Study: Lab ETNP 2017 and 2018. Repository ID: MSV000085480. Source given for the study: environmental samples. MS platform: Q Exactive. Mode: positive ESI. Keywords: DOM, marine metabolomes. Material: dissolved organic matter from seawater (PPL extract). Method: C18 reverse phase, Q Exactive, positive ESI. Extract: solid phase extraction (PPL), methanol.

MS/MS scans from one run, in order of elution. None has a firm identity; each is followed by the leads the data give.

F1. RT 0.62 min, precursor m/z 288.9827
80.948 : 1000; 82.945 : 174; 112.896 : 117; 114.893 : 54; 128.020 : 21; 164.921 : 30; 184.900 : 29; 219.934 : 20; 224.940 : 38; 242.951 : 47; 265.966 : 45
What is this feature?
Likely inorganic or metal-containing ion. Estimated probability 0.80.

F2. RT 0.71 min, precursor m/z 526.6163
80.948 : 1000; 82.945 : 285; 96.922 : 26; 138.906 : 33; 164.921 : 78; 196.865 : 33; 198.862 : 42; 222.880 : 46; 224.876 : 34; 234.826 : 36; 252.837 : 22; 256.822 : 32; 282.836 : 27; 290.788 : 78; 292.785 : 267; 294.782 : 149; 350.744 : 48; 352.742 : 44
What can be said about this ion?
Likely inorganic or metal-containing ion. Estimated probability 0.80.

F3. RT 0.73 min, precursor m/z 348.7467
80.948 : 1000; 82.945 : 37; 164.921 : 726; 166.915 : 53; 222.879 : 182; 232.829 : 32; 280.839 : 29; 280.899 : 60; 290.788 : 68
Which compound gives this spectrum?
Likely inorganic or metal-containing ion. Estimated probability 0.80.

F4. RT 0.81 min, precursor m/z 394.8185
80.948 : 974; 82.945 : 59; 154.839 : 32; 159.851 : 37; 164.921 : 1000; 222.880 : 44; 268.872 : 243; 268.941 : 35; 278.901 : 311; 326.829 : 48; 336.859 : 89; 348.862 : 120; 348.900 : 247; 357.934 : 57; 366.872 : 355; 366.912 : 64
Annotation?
Likely inorganic or metal-containing ion. Estimated probability 0.80.

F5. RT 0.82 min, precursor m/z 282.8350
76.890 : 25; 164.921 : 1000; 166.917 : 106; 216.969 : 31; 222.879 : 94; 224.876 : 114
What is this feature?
Likely inorganic or metal-containing ion. Estimated probability 0.80.

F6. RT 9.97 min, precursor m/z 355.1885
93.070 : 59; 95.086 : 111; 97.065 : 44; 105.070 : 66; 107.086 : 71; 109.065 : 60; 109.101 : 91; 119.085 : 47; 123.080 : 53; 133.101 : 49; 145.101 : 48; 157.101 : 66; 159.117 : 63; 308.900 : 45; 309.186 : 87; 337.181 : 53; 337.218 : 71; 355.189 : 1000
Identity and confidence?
Tentative composition C20H28NaO4+. Estimated probability 0.59.
